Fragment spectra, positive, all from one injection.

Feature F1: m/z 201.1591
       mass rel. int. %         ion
     57.983          12
     64.915          11
     70.011          10
     70.065          22    C4H8N+
     78.059          11
     86.096          86   C5H12N+
     88.075         100  C4H10NO+
    113.963          13
    172.832          11
    179.815          12
    191.218          11
    201.159          26 C10H21N2O2+ (precursor)
Best ion formula, uncertain: C10H21N2O2+. Another ion of the same compound would help confirm this. Confidence 0.82. RT 6.8 min. CE 35.

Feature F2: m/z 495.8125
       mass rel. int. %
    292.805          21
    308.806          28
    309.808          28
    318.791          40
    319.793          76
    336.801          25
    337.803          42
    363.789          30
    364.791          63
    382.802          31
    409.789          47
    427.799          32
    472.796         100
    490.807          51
Reads as inorganic or metal-containing ion. Confidence 0.80. The spectrum may be mixed. RT 6.8 min. CE 35.

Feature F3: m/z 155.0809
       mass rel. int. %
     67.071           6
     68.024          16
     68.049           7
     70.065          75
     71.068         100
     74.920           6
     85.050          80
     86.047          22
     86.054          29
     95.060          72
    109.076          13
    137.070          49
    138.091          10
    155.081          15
C7H11N2O2+; most likely C7H10N2O2 as [M+H]+. No structure assigned. The spectrum may be mixed. RT 6.9 min. CE 35.

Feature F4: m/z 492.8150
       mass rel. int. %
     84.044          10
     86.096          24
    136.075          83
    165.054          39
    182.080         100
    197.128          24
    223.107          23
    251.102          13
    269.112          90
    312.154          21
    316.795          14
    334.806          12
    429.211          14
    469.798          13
Reads as inorganic or metal-containing ion. This scan alone may not settle the call. Confidence 0.78. The spectrum may be mixed. RT 6.9 min. CE 35.

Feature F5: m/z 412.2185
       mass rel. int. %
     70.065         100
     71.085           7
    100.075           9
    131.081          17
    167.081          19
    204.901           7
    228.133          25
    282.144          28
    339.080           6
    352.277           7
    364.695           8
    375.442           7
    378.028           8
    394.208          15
Precursor loses H2O to 394.208. RT 6.9 min. CE 35.

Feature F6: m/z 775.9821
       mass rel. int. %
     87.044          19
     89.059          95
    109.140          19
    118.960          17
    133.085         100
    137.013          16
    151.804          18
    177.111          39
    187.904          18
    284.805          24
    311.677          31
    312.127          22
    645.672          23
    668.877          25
Unknown. The spectrum may be mixed. RT 6.9 min. CE 35.

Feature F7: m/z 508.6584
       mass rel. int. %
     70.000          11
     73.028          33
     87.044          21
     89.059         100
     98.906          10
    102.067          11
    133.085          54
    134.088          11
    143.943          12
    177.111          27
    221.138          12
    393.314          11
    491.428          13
No annotation. The spectrum may be mixed. RT 6.9 min. CE 35.

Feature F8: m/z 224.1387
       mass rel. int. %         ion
     70.065          28    C4H8N+
     72.897           6
     72.926           6
     75.880           6
     82.065           6    C5H8N+
    109.075           6   C6H9N2+
    127.086          40 C6H11N2O+
    139.022           6
    141.973           6
    165.101          10 C9H13N2O+
    224.138         100 C11H18N3O2+ (precursor)
Best ion formula, uncertain: C11H18N3O2+. Confidence 0.80. RT 6.9 min. CE 35.
Structure candidates for C11H17N3O2 [M+H]+, most likely first: 2-prolyl-5-tert-butyl-[1,3,4]oxadiazole, CC(C)(C)c1nnc(C(=O)C2CCCN2)o1 (0.20); none of these (0.80)

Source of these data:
Sample origin: Homo sapiens
Instrument: Obitrap ID-X Tribrid
Method: HILIC, positive ESI, metabolomics
Clinical group: deceased body donor
Material: tibial bone
Time: 2-10 days (fresh, pre-placement)
Decomposition stage: Fresh
Data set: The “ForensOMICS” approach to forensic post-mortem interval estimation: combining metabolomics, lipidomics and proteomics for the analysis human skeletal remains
